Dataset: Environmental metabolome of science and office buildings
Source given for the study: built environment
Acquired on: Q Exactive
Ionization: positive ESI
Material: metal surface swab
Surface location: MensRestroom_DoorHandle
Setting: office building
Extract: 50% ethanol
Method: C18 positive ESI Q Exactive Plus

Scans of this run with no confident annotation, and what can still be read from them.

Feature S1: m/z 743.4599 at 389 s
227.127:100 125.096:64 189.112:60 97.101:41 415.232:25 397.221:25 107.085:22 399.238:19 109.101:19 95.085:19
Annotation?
Small ions: 125.096 C8H13O+, 109.101 C8H13+, 107.085 C8H11+, 97.101 C7H13+, 95.085 C7H11+. Formula candidates: C38H68N2O10P+, score 0.14. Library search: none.

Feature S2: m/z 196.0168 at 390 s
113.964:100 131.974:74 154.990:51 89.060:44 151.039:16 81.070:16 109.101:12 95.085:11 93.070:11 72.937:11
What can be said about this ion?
Likely iron adduct ion: FeC6H10N3O+. (p = 0.60)

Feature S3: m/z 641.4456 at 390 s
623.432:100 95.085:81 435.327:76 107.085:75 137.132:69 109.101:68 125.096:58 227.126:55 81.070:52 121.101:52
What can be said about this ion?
Small ions: 137.132 C10H17+, 125.096 C8H13O+, 121.101 C9H13+, 109.101 C8H13+, 107.085 C8H11+, 95.085 C7H11+, 81.070 C6H9+. Formula: undetermined. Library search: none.

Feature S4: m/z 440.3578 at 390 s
89.060:100[C4H9O2+] 133.086:52[C6H13O3+] 71.085:27[C5H11+] 423.331:23[C22H47O7+ loss of NH3] 85.101:23[C6H13+] 57.070:21[C4H9+] 283.175:21[C12H27O7+] 177.112:17[C8H17O4+] 229.216:7[C14H29O2+] 130.086:5
Annotation?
Tentatively CCCCCCCCCCOCCOCCOCCOCCOCCOCCO or a related isomer (C22H46O7, [M+NH4]+). Likely class: Organooxygen compounds. (p = 0.63).
Chance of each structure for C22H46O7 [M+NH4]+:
CCCCCCCCCCOCCOCCOCCOCCOCCOCCO 0.63
CC(C)CCCCCCCOCCOCCOCCOCCOCCOCCO 0.06
other 0.31

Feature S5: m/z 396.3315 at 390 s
89.060:100[C4H9O2+] 133.086:56[C6H13O3+] 379.305:41[C20H43O6+ loss of NH3] 239.149:29[C10H23O6+] 57.070:26[C4H9+] 71.085:26[C5H11+] 85.101:25[C6H13+] 177.112:11[C8H17O4+] 355.152:10 81.070:8[C6H9+]
Identity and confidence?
Tentatively 2-[2-[2-[2-(2-decoxyethoxy)ethoxy]ethoxy]ethoxy]ethanol, CCCCCCCCCCOCCOCCOCCOCCOCCO or a related isomer (C20H42O6, [M+NH4]+). Likely class: Organooxygen compounds. (p = 0.51).
Chance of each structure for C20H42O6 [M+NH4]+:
2-[2-[2-[2-(2-decoxyethoxy)ethoxy]ethoxy]ethoxy]ethanol, CCCCCCCCCCOCCOCCOCCOCCOCCO 0.51
CCCCC(C)CCCCOCCOCCOCCOCCOCCO 0.06
CCCCCCC(C)CCOCCOCCOCCOCCOCCO 0.05
CC(C)CCCCCCCOCCOCCOCCOCCOCCO 0.04
CCCCCC(C)CCCOCCOCCOCCOCCOCCO 0.04
other 0.30

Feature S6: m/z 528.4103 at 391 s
89.060:100[C4H9O2+] 133.086:55[C6H13O3+] 85.101:25[C6H13+] 71.086:24[C5H11+] 177.112:20[C8H17O4+] 57.070:19[C4H9+] 511.384:18[C26H55O9+ loss of NH3] 229.216:10[C14H29O2+] 371.227:8[C16H35O9+] 73.065:6[C4H9O+]
Which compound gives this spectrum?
Likely CCCCCCCCCCOCCOCCOCCOCCOCCOCCOCCOCCO or a close isomer (C26H54O9, [M+NH4]+). Likely class: Organooxygen compounds. (p = 0.70).
Chance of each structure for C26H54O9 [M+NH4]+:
CCCCCCCCCCOCCOCCOCCOCCOCCOCCOCCOCCO 0.70
other 0.30

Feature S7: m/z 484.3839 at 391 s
89.060:100[C4H9O2+] 133.086:55[C6H13O3+] 85.101:26[C6H13+] 71.086:24[C5H11+] 57.070:21[C4H9+] 467.359:21 177.112:17[C8H17O4+] 327.201:13[C14H31O8+] 229.216:8[C14H29O2+] 130.086:6
Best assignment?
Tentatively CCCCCCCCCCOCCOCCOCCOCCOCCOCCOCCO or a related isomer (C24H50O8, [M+NH4]+). Likely class: Organooxygen compounds. (p = 0.67).
Chance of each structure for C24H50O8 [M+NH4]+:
CCCCCCCCCCOCCOCCOCCOCCOCCOCCOCCO 0.67
other 0.33

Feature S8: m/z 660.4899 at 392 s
89.060:100[C4H9O2+] 133.086:62[C6H13O3+] 71.086:26[C5H11+] 85.101:23[C6H13+] 57.070:22[C4H9+] 177.112:19[C8H17O4+] 107.085:13[C8H11+] 109.101:9[C8H13+] 87.044:9[C4H7O2+] 483.310:9
Which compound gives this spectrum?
Tentatively CCCCCCCCCCOCCOCCOCCOCCOCCOCCOCCOCCOCCOCCOCCO or a related isomer (C32H66O12, [M+NH4]+). Likely class: Organooxygen compounds. (p = 0.57).
Chance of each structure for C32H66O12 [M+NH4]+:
CCCCCCCCCCOCCOCCOCCOCCOCCOCCOCCOCCOCCOCCOCCO 0.57
other 0.43

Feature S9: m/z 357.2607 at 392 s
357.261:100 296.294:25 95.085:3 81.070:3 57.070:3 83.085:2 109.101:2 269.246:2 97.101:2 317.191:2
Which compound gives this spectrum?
Tentative composition C18H38NaO5+.

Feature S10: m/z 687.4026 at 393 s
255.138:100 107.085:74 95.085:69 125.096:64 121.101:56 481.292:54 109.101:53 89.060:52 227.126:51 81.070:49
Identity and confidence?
Small ions: 125.096 C8H13O+, 121.101 C9H13+, 109.101 C8H13+, 107.085 C8H11+, 95.085 C7H11+, 89.060 C4H9O2+, 81.070 C6H9+. Often a marker: 89.060 (polyethylene glycol unit); isomers are possible. Formula: undetermined. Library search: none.

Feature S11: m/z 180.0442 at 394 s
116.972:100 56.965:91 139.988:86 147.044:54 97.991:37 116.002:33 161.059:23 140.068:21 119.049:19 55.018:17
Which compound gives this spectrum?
Small ions: 55.018 C3H3O+. Formula: undetermined. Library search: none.

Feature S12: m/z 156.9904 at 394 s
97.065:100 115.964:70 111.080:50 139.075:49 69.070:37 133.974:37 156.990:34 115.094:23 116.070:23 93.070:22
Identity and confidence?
Formula: undetermined. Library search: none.

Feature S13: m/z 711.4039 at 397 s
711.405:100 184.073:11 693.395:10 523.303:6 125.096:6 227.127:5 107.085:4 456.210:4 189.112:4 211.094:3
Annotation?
Losses from the precursor: H2O to 693.395. Small ions: 125.096 C8H13O+, 107.085 C8H11+. Formula: undetermined. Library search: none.

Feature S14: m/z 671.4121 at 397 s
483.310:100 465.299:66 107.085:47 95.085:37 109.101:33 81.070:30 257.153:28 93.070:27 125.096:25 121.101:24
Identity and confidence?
Small ions: 125.096 C8H13O+, 121.101 C9H13+, 109.101 C8H13+, 107.085 C8H11+, 95.085 C7H11+, 93.070 C7H9+, 81.070 C6H9+. Formula: undetermined. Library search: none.

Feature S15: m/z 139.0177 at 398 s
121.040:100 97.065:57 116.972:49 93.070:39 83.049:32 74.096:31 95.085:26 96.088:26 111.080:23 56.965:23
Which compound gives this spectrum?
Formula: undetermined. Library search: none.

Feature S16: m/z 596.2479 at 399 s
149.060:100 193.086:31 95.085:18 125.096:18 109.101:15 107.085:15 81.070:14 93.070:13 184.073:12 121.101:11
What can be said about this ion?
Formula candidates: C32H38NO10+, score 0.68. Under C32H38NO10+: fragments: 193.086 C11H13O3+, 149.060 C9H9O2+, 125.096 C8H13O+, 121.101 C9H13+, 109.101 C8H13+, 107.085 C8H11+, 95.085 C7H11+, 93.070 C7H9+, 81.070 C6H9+. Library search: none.

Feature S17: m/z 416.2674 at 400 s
319.284:100[C18H39O4+ loss of H3NO3S] 89.060:98[C4H9O2+] 151.096:88[C6H15O4+] 133.086:32[C6H13O3+] 57.070:23[C4H9+] 71.086:23[C5H11+] 85.101:16[C6H13+] 320.288:13 97.101:10[C7H13+] 125.096:9[C8H13O+]
What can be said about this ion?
Tentatively 2-[2-(2-dodecoxyethoxy)ethoxy]ethyl hydrogen sulfate, CCCCCCCCCCCCOCCOCCOCCOS(=O)(=O)O or a related isomer (C18H38O7S, [M+NH4]+). Likely class: Organic sulfuric acids and derivatives. (p = 0.68).
Chance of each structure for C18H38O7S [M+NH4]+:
2-[2-(2-dodecoxyethoxy)ethoxy]ethyl hydrogen sulfate, CCCCCCCCCCCCOCCOCCOCCOS(=O)(=O)O 0.68
other 0.32

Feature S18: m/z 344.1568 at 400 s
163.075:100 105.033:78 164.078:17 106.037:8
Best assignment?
[M+H]+ of C20H22O5; best candidate, uncertain: Di(propylene glycol) dibenzoate, CC(COCC(C)OC(=O)c1ccccc1)OC(=O)c1ccccc1. Likely class: Benzene and substituted derivatives. The selected precursor is its M+1 isotope peak. (p = 0.57)

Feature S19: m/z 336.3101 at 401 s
89.060:100 151.096:65[C6H15O4+] 319.284:29[C18H39O4+ loss of NH3] 133.086:29 57.070:28[C4H9+] 71.086:27[C5H11+] 295.208:18 85.101:17[C6H13+] 293.032:16 295.048:15
Annotation?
Likely Triethylene Glycol Monododecyl Ether, CCCCCCCCCCCCOCCOCCOCCO or a close isomer (C18H38O4, [M+NH4]+). Likely class: Organooxygen compounds. (p = 0.75).
Chance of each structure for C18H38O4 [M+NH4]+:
Triethylene Glycol Monododecyl Ether, CCCCCCCCCCCCOCCOCCOCCO 0.75
2-[2-[2-(10-methylundecoxy)ethoxy]ethoxy]ethanol, CC(C)CCCCCCCCCOCCOCCOCCO 0.03
other 0.22

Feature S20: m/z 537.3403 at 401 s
537.340:100[precursor] 293.211:18[C18H29O3+] 125.096:14[C8H13O+] 275.200:13[C18H27O2+] 189.112:12[C9H17O4+] 97.101:10[C7H13+] 227.127:9[C12H19O4+] 245.138:8[C12H21O5+] 107.085:5[C8H11+] 81.070:5[C6H9+]
Identity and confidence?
[M+Na]+ of C28H50O8; best candidate, uncertain: CC(C)(C)CC(C)(C)c1ccc(OCCOCCOCCOCCOCCOCCOCCO)cc1. Likely class: Benzene and substituted derivatives. This ion alone may not settle the call. (p = 0.66)

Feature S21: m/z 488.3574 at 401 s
89.060:100 359.206:79[C18H31O7+] 133.086:75 93.070:74[C7H9+] 471.332:68[C26H47O7+ loss of NH3] 57.070:54[C4H9+] 121.065:53[C8H9O+] 165.091:47[C10H13O2+] 105.033:45[C7H5O+] 59.049:43[C3H7O+]
Best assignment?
[M+NH4]+ of C26H46O7; best candidate, uncertain: CC(C)(C)CC(C)(C)c1ccc(OCCOCCOCCOCCOCCOCCO)cc1. (p = 0.70).
Chance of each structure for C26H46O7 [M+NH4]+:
CC(C)(C)CC(C)(C)c1ccc(OCCOCCOCCOCCOCCOCCO)cc1 0.70
other 0.30

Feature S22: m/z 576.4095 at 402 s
89.060:100[C4H9O2+] 133.086:61[C6H13O3+] 57.070:54[C4H9+] 277.216:38[C18H29O2+] 121.065:30[C8H9O+] 559.392:29 233.190:25[C16H25O+] 165.091:24[C10H13O2+] 177.111:24 125.096:24[C8H13O+]
What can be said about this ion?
Tentatively Anapoe-X-114, CC(C)(C)CC(C)(C)c1ccc(OCCOCCOCCOCCOCCOCCOCCOCCO)cc1 or a related isomer (C30H54O9, [M+NH4]+). (p = 0.51).
Chance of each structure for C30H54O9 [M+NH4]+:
Anapoe-X-114, CC(C)(C)CC(C)(C)c1ccc(OCCOCCOCCOCCOCCOCCOCCOCCO)cc1 0.41
CCCCCCCCc1ccc(OCCOCCOCCOCCOCCOCCOCCOCCO)cc1 0.09
other 0.50

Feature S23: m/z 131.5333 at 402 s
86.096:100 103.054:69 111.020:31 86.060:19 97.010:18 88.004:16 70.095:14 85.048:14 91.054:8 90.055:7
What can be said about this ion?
Formula: undetermined. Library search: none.

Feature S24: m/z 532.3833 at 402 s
105.033:100[C7H5O+] 163.075:66[C10H11O2+] 362.127:40 89.060:37 503.137:26 133.086:25 57.070:24[C4H9+ (piece *C(C)(C)C)] 149.059:16[C9H9O2+] 121.064:16[C8H9O+] 515.358:16[C28H51O8+ loss of NH3]
What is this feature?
[M+NH4]+ of C28H50O8, probably CC(C)(C)CC(C)(C)c1ccc(OCCOCCOCCOCCOCCOCCOCCO)cc1. Likely class: Benzene and substituted derivatives. A better scan would help confirm this. (p = 0.70).
Chance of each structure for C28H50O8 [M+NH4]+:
CC(C)(C)CC(C)(C)c1ccc(OCCOCCOCCOCCOCCOCCOCCO)cc1 0.70
other 0.30

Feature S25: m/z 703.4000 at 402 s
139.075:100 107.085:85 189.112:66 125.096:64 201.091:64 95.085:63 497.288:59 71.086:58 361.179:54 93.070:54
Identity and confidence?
Small ions: 139.075 C8H11O2+, 125.096 C8H13O+, 107.085 C8H11+, 95.085 C7H11+, 93.070 C7H9+, 71.086 C5H11+. Formula candidates: C46H55O6+, score 0.09. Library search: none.

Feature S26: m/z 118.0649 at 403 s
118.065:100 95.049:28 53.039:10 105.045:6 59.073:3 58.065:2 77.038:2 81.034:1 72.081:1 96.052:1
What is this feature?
Tentative composition C8H8N+.

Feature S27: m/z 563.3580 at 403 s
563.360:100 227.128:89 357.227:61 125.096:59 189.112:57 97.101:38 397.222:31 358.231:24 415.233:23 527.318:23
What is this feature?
Small ions: 125.096 C8H13O+, 97.101 C7H13+. Formula: undetermined. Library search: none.

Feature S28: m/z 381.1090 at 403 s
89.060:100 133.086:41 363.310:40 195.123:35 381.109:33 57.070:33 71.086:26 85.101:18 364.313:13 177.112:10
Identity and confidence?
Small ions: 133.086 C6H13O3+, 89.060 C4H9O2+, 85.101 C6H13+, 71.086 C5H11+, 57.070 C4H9+. Often a marker: 133.086 (polyethylene glycol unit), 89.060 (polyethylene glycol unit); isomers are possible. Formula: undetermined. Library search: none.

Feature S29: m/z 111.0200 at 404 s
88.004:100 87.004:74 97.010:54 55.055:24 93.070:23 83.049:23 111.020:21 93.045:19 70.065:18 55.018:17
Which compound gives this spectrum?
Small ions: 55.018 C3H3O+. Formula: undetermined. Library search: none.

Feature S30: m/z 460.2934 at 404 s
363.310:100[C20H43O5+ loss of H3NO3S] 89.060:91[C4H9O2+] 133.086:38[C6H13O3+] 195.123:35[C8H19O5+] 71.085:22[C5H11+] 57.070:21[C4H9+] 163.075:16[C10H11O2+] 85.101:16[C6H13+] 364.313:13 105.033:11[C7H5O+]
What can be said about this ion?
Tentatively CCCCCCCCCCCCOCCOCCOCCOCCOS(=O)(=O)O or a related isomer (C20H42O8S, [M+NH4]+). Likely class: Organic sulfuric acids and derivatives. (p = 0.56).
Chance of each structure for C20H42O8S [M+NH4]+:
CCCCCCCCCCCCOCCOCCOCCOCCOS(=O)(=O)O 0.56
other 0.44

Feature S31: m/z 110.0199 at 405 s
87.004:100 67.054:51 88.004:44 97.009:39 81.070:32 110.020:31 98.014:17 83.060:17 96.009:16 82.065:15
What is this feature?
Formula: undetermined. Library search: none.

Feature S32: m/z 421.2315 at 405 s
421.232:100[precursor] 341.266:37[C18H38NaO4+ loss of HPO3] 321.143:28[C12H27NaO6P+] 146.982:28[C2H5NaO4P+] 221.055:10[C6H15NaO5P+] 203.044:5[C6H13NaO4P+] 342.269:5 322.147:2 197.012:2 381.099:2
What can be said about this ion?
[M+Na]+ of C18H39O7P, probably Tri(butoxyethyl)phosphate, CCCCOCCOP(=O)(OCCOCCCC)OCCOCCCC. Likely class: Organic phosphoric acids and derivatives. (p = 0.86).
Chance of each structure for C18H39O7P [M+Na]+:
Tri(butoxyethyl)phosphate, CCCCOCCOP(=O)(OCCOCCCC)OCCOCCCC 0.86
other 0.14

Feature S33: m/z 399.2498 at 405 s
199.073:100[C6H16O5P+] 57.070:65[C4H9+ (piece *CCCC)] 299.161:53[C12H28O6P+ (piece *OP(=O)(OCCOCCCC)OCCOCCCC)] 101.096:47[C6H13O+ (piece *CCOCCCC)] 83.085:32[C6H11+] 55.055:26[C4H7+] 143.010:15[C2H8O5P+] 399.247:15[precursor] 98.984:13[H4O4P+] 109.101:8[C8H13+]
What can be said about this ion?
[M+H]+ of C18H39O7P, probably Tri(butoxyethyl)phosphate, CCCCOCCOP(=O)(OCCOCCCC)OCCOCCCC. Likely class: Organic phosphoric acids and derivatives. (p = 0.78).
Chance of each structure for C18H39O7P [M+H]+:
Tri(butoxyethyl)phosphate, CCCCOCCOP(=O)(OCCOCCCC)OCCOCCCC 0.78
other 0.22

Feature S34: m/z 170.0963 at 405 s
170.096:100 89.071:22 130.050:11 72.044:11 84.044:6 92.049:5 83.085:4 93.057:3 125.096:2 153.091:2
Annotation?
The ion is C12H12N+.
